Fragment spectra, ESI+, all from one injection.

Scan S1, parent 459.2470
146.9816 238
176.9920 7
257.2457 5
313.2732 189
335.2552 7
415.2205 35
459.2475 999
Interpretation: Tentatively C=COP(=O)(O)OCC(O)COC(=O)CCCCCCCCCCCCCCC or a related isomer (C21H41O7P, [M+Na]+). Likely class: Glycerophospholipids. Elutes at 458 s.
Peaks:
146.9816: C2H5NaO4P+
313.2732: C19H37O3+
415.2205: C19H37NaO6P+ (C2H4O lost)
459.2475: C21H41NaO7P+ precursor
Ranked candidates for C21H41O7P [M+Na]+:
0.25 C=COP(=O)(O)OCC(O)COC(=O)CCCCCCCCCCCCCCC
0.10 CCCCCCCCCCCCCCCC(=O)OCC(O)COP1(=O)OCCO1 (in silico)
0.65 something else

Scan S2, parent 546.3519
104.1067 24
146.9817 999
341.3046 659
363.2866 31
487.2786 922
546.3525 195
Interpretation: Probably LPC 18:0, C26H54NO7P, as [M+Na]+. Elutes at 528 s.
Peaks:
146.9817: C2H5NaO4P+
341.3046: C21H41O3+
487.2786: C23H45NaO7P+ (C3H9N lost)
546.3525: C26H54NNaO7P+ precursor

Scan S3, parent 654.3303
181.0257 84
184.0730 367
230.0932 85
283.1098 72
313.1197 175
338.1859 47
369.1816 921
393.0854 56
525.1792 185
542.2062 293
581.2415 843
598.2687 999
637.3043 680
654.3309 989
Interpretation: Best ion formula, uncertain: C33H54NO8P2+. This scan alone may not settle the call. Elutes at 475 s.
Peaks:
181.0257: C5H10O5P+
184.0730: C5H15NO4P+
230.0932: C10H17NO3P+
283.1098: C14H20O4P+
313.1197: C15H22O5P+
338.1859: C18H29NO3P+
369.1816: C19H30O5P+
393.0854: C15H23O8P2+
525.1792: C25H35O8P2+
542.2062: C25H38NO8P2+
581.2415: C29H43O8P2+ (C4H11N lost)
598.2687: C29H46NO8P2+ (C4H8 lost)
637.3043: C33H51O8P2+ (NH3 lost)
654.3309: C33H54NO8P2+ precursor

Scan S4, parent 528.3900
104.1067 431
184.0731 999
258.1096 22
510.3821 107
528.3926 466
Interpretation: Tentative formulas, best first: C28H55N3O4P+, score 0.09. Fragments with one fitting formula: 104.1067 C5H14NO+. Elutes at 465 s.

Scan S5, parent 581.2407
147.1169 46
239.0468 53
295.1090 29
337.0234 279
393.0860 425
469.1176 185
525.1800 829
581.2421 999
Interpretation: Tentative formulas, best first: C29H43O8P2+, score 0.16. Losses from the precursor: C4H8 to 525.1800. Fragments with one fitting formula: 147.1169 C11H15+. Elutes at 478 s.

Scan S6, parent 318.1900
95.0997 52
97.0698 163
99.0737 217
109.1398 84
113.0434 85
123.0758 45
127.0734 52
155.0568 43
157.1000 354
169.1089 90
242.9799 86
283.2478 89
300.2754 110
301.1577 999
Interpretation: The ion is C15H28NO6+. This scan alone may not settle the call. Much of the strong signal is not assigned to this ion. Elutes at 531 s.

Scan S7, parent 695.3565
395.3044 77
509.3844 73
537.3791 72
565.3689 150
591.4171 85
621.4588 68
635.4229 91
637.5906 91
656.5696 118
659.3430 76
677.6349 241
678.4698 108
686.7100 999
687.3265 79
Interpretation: Best ion formula, uncertain: C35H57N2O8P2+. This ion alone may not settle the call. Elutes at 477 s.

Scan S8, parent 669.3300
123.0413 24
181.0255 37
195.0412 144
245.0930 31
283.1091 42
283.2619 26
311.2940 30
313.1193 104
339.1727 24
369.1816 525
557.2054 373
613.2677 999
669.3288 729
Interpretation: Tentative formulas, best first: C41H46N2NaO5+, score 0.12. Losses from the precursor: C4H8 to 613.2677. Elutes at 545 s.

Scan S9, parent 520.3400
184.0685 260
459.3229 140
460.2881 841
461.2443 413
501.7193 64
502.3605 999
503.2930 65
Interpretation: Best ion formula, uncertain: C26H51NO7P+. This scan alone may not settle the call. Much of the strong signal is not assigned to this ion. Elutes at 438 s.

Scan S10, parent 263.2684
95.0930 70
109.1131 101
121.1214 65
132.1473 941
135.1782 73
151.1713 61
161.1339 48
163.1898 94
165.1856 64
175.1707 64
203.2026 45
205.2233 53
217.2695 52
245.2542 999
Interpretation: Best ion formula, uncertain: C14H35N2O2+. This scan alone may not settle the call. Much of the strong signal is not assigned to this ion. Elutes at 512 s.

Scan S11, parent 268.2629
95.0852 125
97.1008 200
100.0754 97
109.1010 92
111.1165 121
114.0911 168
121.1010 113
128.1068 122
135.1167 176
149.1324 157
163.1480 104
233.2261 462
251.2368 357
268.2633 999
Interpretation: Tentatively the lipid FA 17:1 amide (C17H33NO, [M+H]+). Elutes at 522 s.
Peaks:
95.0852: C7H11+
97.1008: C7H13+
100.0754: C5H10NO+
109.1010: C8H13+
111.1165: C8H15+
114.0911: C6H12NO+
121.1010: C9H13+
128.1068: C7H14NO+
135.1167: C10H15+
233.2261: C17H29+ (H2O + NH3 lost)
251.2368: C17H31O+ (NH3 lost)
268.2633: C17H34NO+ precursor

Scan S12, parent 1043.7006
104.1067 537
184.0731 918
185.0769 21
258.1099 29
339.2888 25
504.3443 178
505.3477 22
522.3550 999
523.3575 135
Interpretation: The ion is C52H105N2O14P2+. Likely class: Glycerophospholipids. Elutes at 469 s.
Peaks:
104.1067: C5H14NO+
184.0731: C5H15NO4P+

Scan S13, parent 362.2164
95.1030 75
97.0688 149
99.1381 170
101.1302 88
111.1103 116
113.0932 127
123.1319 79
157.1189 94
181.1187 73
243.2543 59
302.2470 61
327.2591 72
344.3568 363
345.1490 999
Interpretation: The ion is C17H32NO7+. This scan alone may not settle the call. Much of the strong signal is not assigned to this ion. Elutes at 451 s.

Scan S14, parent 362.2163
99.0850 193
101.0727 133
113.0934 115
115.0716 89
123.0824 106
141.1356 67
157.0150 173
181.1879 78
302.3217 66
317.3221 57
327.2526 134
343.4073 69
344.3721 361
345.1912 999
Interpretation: The ion is C17H32NO7+. This scan alone may not settle the call. Elutes at 519 s.

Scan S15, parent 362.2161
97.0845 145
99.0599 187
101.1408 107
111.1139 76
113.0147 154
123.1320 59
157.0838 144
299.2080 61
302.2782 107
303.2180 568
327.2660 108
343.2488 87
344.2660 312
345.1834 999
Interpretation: The ion is C17H32NO7+. This scan alone may not settle the call. Elutes at 490 s.

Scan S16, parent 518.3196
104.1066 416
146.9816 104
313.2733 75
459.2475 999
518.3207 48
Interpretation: Probably LPC 16:0, C24H50NO7P, as [M+Na]+. Elutes at 453 s.
Peaks:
104.1066: C5H14NO+
146.9816: C2H5NaO4P+
313.2733: C19H37O3+
459.2475: C21H41NaO7P+ (C3H9N lost)
518.3207: C24H50NNaO7P+ precursor

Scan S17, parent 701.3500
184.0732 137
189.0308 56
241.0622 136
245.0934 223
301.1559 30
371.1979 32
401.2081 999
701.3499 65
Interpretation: Tentative formulas, best first: C36H54NaO12+, score 0.21. Elutes at 527 s.

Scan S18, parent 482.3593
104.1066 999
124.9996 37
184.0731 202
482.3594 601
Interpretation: Probably LPC O-16:0, C24H52NO6P, as [M+H]+. Elutes at 498 s.
Peaks:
104.1066: C5H14NO+
184.0731: C5H15NO4P+
482.3594: C24H53NO6P+ precursor

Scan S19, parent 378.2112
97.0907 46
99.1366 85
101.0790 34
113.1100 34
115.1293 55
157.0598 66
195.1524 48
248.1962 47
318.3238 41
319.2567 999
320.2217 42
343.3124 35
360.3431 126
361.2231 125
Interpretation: Best ion formula, uncertain: C17H32NO8+. This scan alone may not settle the call. Much of the strong signal is not assigned to this ion. Elutes at 489 s.

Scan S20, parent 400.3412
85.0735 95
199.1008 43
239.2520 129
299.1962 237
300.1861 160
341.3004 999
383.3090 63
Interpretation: The ion is C23H46NO4+. This scan alone may not settle the call. Elutes at 437 s.

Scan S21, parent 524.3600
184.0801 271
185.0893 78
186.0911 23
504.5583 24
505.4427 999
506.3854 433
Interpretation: Best ion formula, uncertain: C26H53NO7P+. The selected precursor is its M+2 isotope peak. Elutes at 467 s.

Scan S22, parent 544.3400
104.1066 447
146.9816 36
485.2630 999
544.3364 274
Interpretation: Best ion formula, uncertain: C28H51NO7P+. Elutes at 466 s.

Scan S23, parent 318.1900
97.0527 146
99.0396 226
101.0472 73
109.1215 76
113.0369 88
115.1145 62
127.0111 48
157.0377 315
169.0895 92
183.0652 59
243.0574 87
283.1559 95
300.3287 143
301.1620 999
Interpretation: The ion is C15H28NO6+. This scan alone may not settle the call. Elutes at 448 s.

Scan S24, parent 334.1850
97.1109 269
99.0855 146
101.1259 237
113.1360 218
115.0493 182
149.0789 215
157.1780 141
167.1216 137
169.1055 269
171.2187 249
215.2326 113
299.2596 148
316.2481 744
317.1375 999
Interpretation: The ion is C15H28NO7+. This scan alone may not settle the call. Much of the strong signal is not assigned to this ion. Elutes at 515 s.

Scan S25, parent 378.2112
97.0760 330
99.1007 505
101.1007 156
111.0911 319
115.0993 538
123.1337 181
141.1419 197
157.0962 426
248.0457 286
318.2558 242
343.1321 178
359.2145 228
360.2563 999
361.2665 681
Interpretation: Fragments with one fitting formula: 111.0911 C6H11N2+, 97.0760 C5H9N2+. Elutes at 526 s.

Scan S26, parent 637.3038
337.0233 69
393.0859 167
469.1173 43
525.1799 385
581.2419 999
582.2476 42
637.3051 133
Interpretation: Best ion formula, uncertain: C33H51O8P2+. This ion alone may not settle the call. Elutes at 475 s.
Peaks:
337.0233: C11H15O8P2+
393.0859: C15H23O8P2+
469.1173: C21H27O8P2+
525.1799: C25H35O8P2+
581.2419: C29H43O8P2+ (C4H8 lost)
637.3051: C33H51O8P2+ precursor

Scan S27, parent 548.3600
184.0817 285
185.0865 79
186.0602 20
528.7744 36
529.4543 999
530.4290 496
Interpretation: The ion is C28H53NO7P+. The selected precursor is its M+2 isotope peak. Elutes at 441 s.

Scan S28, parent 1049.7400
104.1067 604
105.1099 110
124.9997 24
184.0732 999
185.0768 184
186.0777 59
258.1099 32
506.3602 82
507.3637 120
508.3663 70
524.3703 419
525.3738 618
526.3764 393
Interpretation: Best ion formula, uncertain: C52H109N2O14P2+. The selected precursor is its M+2 isotope peak. Elutes at 551 s.

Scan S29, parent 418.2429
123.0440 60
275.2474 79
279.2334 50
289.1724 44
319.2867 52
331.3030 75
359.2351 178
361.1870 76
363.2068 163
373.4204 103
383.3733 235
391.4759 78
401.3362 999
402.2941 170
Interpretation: Best ion formula, uncertain: C20H36NO8+. This scan alone may not settle the call. Much of the strong signal is not assigned to this ion. Elutes at 513 s.

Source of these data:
Organism: Homo sapiens
Mass spectrometer: LTQ Velos ETD
Material: blood plasma
Method: LC-MS/MS lipidomics, positive mode
Study: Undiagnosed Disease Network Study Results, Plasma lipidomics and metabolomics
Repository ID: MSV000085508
